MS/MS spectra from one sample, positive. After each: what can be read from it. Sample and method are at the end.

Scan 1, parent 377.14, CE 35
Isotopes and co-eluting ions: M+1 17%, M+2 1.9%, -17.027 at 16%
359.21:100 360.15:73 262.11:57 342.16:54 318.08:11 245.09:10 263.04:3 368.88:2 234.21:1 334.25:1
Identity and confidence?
Best ion formula, uncertain: C17H21N4O6+. This spectrum alone may not be enough to confirm it. Eluted at 25.4 min.

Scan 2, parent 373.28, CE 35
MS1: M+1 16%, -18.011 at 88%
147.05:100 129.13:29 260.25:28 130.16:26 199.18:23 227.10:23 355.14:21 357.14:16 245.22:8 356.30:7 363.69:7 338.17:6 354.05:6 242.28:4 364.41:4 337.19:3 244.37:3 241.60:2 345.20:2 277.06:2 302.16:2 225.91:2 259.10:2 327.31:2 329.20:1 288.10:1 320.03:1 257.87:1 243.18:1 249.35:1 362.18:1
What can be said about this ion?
Best ion formula, uncertain: C18H37N4O4+. This spectrum alone may not be enough to confirm it. Eluted at 21.1 min.

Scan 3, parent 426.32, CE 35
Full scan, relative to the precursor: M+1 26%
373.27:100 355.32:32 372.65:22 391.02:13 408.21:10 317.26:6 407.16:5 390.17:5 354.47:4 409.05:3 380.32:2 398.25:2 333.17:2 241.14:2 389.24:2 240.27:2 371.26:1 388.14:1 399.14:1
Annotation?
Best ion formula, uncertain: C24H44NO5+. This spectrum alone may not be enough to confirm it. Eluted at 58.3 min.

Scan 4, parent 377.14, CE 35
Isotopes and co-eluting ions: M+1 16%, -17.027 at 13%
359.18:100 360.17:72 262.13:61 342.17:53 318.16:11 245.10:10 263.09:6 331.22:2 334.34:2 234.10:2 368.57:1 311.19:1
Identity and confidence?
Best ion formula, uncertain: C17H21N4O6+. This spectrum alone may not be enough to confirm it. Eluted at 26.6 min.

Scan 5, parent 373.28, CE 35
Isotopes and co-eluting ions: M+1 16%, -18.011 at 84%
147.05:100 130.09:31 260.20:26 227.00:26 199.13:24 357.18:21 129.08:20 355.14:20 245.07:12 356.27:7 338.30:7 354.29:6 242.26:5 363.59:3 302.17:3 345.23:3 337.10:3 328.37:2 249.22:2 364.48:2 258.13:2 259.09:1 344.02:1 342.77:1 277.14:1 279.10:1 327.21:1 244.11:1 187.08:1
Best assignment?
Best ion formula, uncertain: C18H37N4O4+. This spectrum alone may not be enough to confirm it. Eluted at 20.0 min.

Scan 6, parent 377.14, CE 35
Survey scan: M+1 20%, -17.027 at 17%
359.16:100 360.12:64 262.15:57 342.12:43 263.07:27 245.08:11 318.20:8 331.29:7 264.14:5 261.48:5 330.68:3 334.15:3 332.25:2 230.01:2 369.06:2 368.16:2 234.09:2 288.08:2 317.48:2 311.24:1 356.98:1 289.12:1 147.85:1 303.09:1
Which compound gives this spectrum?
Best ion formula, uncertain: C17H21N4O6+. This spectrum alone may not be enough to confirm it. Eluted at 29.5 min.
Structure candidates for C17H20N4O6 [M+H]+, most likely first: Riboflavin, Cc1cc2nc3c(=O)[nH]c(=O)nc-3n(CC(O)C(O)C(O)CO)c2cc1C (0.30); Cc1cccc2c1nc1c(=O)n(C)c(=O)nc-1n2CC(O)C(O)C(O)CO (0.05); Cc1cc2nc(-c3nnco3)c(=O)n(CC(O)C(O)C(O)CO)c2cc1C (0.04); Cc1cc2nc3[nH]c(=O)n(CC(O)C(O)C(O)CO)c(=O)c3nc2cc1C (0.04); none of these (0.57)

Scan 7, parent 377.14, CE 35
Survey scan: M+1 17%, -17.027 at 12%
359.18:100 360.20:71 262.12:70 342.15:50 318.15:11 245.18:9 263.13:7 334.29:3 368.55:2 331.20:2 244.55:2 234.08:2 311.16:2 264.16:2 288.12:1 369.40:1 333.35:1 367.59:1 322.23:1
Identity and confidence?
Best ion formula, uncertain: C17H21N4O6+. This spectrum alone may not be enough to confirm it. Eluted at 27.8 min.

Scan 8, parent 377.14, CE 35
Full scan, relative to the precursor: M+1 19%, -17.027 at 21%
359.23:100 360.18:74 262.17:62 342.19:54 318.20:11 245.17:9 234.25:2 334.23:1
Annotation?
Best ion formula, uncertain: C17H21N4O6+. This spectrum alone may not be enough to confirm it. Eluted at 24.2 min.

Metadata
Species: Homo sapiens
MS platform: Thermo LTQ XL
Study design: In-gel proteomic characterization of pooled exercise-induced sweat to deepen coverage of the sweat protein content. Pooled sweat was separated on two SDS-PAGE gels with different loading (peptide-based vs protein-based), and gel slices were analysed.
This injection: method: gel loaded with 2ug_Protein; material: sweat; treatment: exercise on treadmill; fraction: gel slice J; chromatography: Reversed phase; Easy-Spray PepMap 50µm x 150µm, 100Å, 2µm
Title: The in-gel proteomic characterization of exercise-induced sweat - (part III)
